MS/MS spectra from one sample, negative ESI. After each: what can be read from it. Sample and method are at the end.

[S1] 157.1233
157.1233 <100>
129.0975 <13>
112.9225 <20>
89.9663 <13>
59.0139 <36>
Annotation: Ion C9H17O2-, likely [M-H]- of C9H18O2; structure open. The spectrum may be mixed. Eluted at 0.3 min. Energy setting: 40.

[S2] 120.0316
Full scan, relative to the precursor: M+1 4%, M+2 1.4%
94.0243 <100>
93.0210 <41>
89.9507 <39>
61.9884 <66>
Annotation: Ion formula probably C4H2N5-. A better scan would help confirm this. Much of the strong signal is not assigned to this ion. Eluted at 0.3 min. Energy setting: 40.

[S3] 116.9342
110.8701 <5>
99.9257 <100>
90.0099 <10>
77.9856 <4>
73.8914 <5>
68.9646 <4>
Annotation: Reads as inorganic or metal-containing ion. (p = 0.65) The spectrum may be mixed. Eluted at 0.3 min. Energy setting: 40.

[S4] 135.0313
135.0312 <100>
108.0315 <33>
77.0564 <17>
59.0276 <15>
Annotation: Ion formula C5H3N4O-; adduct and structure open. A better scan would help confirm this. The spectrum may be mixed. Eluted at 0.3 min. Energy setting: 10.

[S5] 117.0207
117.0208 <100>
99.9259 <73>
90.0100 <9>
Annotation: Reads as inorganic or metal-containing ion. (p = 0.80) The spectrum may be mixed. Eluted at 0.3 min. Energy setting: 40.

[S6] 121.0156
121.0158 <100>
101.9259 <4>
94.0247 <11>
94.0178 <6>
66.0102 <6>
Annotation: Ion formula probably C4HN4O-. A better scan would help confirm this. The spectrum may be mixed. Eluted at 0.3 min. Energy setting: 40.

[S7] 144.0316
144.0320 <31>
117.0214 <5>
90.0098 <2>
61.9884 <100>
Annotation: Ion formula probably C6H2N5-. Much of the strong signal is not assigned to this ion. The spectrum may be mixed. Eluted at 0.4 min. Energy setting: 40.

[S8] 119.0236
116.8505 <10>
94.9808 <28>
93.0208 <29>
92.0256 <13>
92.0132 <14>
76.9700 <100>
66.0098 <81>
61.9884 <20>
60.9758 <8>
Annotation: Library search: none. No confident formula. The spectrum may be mixed. Eluted at 0.4 min. Energy setting: 40.

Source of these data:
Mass spectrometer: Thermo Orbitrap Exploris 120
Preparation in this study: 25 mg colon homogenized in 80% methanol, extracted at -20°C, dried, reconstituted; HILIC (Atlantis BEH Z-HILIC) LC-MS on Orbitrap Exploris 120, negative ESI, m/z 70-1050; pooled QC.
Sample: method: QC scan range m/z 70-160; run type: pooled QC; chromatography: HILIC; Atlantis Premier BEH Z-HILIC Column (2.1 × 100 mm, 1.7 μm); material: Colon
Dataset: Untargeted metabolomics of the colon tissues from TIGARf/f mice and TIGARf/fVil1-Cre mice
